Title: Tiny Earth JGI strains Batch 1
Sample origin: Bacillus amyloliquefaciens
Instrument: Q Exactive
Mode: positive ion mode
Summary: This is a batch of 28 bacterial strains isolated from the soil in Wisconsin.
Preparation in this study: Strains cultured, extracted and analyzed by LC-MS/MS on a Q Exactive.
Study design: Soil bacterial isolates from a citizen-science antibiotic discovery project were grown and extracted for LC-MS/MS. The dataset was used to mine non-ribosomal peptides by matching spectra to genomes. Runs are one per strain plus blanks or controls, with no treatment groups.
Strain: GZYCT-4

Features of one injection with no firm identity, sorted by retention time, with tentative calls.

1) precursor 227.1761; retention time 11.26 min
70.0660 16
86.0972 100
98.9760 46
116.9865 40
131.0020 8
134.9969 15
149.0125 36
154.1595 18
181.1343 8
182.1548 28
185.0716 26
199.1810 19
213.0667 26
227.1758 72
Composition C12H23N2O2+; not identified further.

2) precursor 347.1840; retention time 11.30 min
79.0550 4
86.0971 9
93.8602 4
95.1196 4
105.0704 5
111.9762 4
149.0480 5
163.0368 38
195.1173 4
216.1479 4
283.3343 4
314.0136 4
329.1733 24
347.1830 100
Neutral losses: H2O to 329.1733. Low-mass fragments fit 105.0704 C8H9+, 86.0971 C5H12N+, 79.0550 C6H7+. Often a marker: 86.0971 (leucine or isoleucine immonium); isomers are possible.

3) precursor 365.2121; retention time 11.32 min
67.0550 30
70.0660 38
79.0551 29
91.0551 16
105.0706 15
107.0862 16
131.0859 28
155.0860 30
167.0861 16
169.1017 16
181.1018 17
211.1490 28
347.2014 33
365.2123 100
Neutral losses: H2O to 347.2014. Low-mass fragments fit 169.1017 C13H13+, 155.0860 C12H11+, 131.0859 C10H11+, 107.0862 C8H11+, 105.0706 C8H9+, 91.0551 C7H7+. Often a marker: 91.0551 (benzyl or tropylium); isomers are possible.

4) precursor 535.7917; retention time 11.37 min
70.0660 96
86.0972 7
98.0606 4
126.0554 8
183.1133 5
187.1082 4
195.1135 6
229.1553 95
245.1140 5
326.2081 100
Low-mass fragments fit 126.0554 C6H8NO2+, 86.0972 C5H12N+.

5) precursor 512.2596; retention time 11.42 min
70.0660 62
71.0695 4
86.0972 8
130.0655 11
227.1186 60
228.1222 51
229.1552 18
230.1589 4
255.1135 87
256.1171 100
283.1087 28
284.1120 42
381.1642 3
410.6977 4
Likely formula C27H34N4O6 ([M+H]+, ion C27H35N4O6+). The selected precursor is its M+1 isotope peak.

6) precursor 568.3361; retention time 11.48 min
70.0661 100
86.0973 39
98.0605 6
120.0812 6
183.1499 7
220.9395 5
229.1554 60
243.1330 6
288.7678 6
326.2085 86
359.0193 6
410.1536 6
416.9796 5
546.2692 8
Tentatively CCC(C)C(NC(=O)C1CCCN1C(=O)C(N)CCC(=O)O)C(=O)N1CCCC1C(=O)NC(CC(C)C)C(=O)O or a related isomer (C27H45N5O8, [M+H]+). Likely class: Polypeptides.
Peak formulas, by exact mass: 326.2085 = C16H28N3O4+; 229.1554 = C11H21N2O3+; 183.1499 = C10H19N2O+; 120.0812 = C8H10N+; 98.0605 = C5H8NO+; 86.0973 = C5H12N+; 70.0661 = C4H8N+

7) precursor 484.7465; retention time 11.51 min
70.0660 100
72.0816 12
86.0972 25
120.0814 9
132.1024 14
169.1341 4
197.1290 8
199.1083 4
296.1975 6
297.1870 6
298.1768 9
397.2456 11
Low-mass fragments fit 132.1024 C6H14NO2+, 120.0814 C8H10N+, 86.0972 C5H12N+. Often a marker: 86.0972 (leucine or isoleucine immonium); isomers are possible.

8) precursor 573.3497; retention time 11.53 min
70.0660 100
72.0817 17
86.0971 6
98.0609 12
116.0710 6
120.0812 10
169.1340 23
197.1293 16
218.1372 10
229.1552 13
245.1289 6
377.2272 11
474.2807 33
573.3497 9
Low-mass fragments fit 169.1340 C9H17N2O+, 120.0812 C8H10N+, 116.0710 C5H10NO2+, 98.0609 C5H8NO+, 86.0971 C5H12N+.

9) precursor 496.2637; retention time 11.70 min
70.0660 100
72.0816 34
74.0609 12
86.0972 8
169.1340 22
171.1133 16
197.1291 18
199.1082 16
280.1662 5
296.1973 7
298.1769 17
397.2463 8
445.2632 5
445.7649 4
Low-mass fragments fit 171.1133 C8H15N2O2+, 169.1340 C9H17N2O+, 86.0972 C5H12N+.

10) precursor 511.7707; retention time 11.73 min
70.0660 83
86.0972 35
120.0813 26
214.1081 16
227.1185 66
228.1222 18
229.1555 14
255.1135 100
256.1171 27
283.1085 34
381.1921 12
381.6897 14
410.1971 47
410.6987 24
Low-mass fragments fit 120.0813 C8H10N+, 86.0972 C5H12N+. Often a marker: 120.0813 (phenylalanine immonium), 86.0972 (leucine or isoleucine immonium); isomers are possible.

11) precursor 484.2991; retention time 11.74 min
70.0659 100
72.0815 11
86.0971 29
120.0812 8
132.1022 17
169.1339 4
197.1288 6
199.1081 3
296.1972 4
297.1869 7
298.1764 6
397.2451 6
Low-mass fragments fit 132.1022 C6H14NO2+, 120.0812 C8H10N+, 86.0971 C5H12N+, 72.0815 C4H10N+. Often a marker: 86.0971 (leucine or isoleucine immonium); isomers are possible.

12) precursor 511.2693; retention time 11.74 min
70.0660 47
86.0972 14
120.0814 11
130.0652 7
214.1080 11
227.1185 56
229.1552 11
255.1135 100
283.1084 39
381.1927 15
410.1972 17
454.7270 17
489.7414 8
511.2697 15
Low-mass fragments fit 130.0652 C9H8N+, 120.0814 C8H10N+, 86.0972 C5H12N+.

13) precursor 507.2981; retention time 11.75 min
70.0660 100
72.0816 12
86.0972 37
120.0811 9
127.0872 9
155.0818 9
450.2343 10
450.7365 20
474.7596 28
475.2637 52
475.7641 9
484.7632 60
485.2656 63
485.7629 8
Low-mass fragments fit 155.0818 C7H11N2O2+, 127.0872 C6H11N2O+, 120.0811 C8H10N+, 86.0972 C5H12N+. Often a marker: 86.0972 (leucine or isoleucine immonium); isomers are possible.

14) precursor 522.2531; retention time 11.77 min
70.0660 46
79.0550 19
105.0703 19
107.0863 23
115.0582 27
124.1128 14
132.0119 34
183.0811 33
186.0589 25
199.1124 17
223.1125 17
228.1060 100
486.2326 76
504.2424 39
Likely formula C27H39NO7S ([M+H]+, ion C27H40NO7S+).
Peak formulas, by exact mass: 504.2424 = C27H38NO6S+ (loss of H2O); 486.2326 = C27H36NO5S+ (loss of 2 H2O); 228.1060 = C11H18NO2S+; 223.1125 = C16H15O+; 199.1124 = C14H15O+; 186.0589 = C8H12NO2S+; 183.0811 = C13H11O+; 132.0119 = C4H6NO2S+; 124.1128 = C8H14N+; 115.0582 = C6H11S+; 107.0863 = C8H11+; 105.0703 = C8H9+; 79.0550 = C6H7+; 70.0660 = C4H8N+

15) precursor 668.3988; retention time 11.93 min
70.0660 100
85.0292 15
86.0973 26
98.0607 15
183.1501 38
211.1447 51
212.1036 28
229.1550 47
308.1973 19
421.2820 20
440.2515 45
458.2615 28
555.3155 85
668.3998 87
Tentatively CCC(C)C(N)C(=O)N1CCCC1C(=O)N1CCCC1C(=O)NC(CC(C)C)C(=O)NC(C(=O)NC(CCC(N)=O)C(=O)O)C(C)O or a related isomer (C31H53N7O9, [M+H]+). Likely class: Polypeptides.
Peak formulas, by exact mass: 668.3998 = C31H54N7O9+ (precursor); 555.3155 = C25H43N6O8+; 458.2615 = C20H36N5O7+; 440.2515 = C20H34N5O6+; 308.1973 = C16H26N3O3+; 229.1550 = C11H21N2O3+; 212.1036 = C9H14N3O3+; 211.1447 = C11H19N2O2+; 183.1501 = C10H19N2O+; 98.0607 = C5H8NO+; 86.0973 = C5H12N+; 85.0292 = C4H5O2+; 70.0660 = C4H8N+
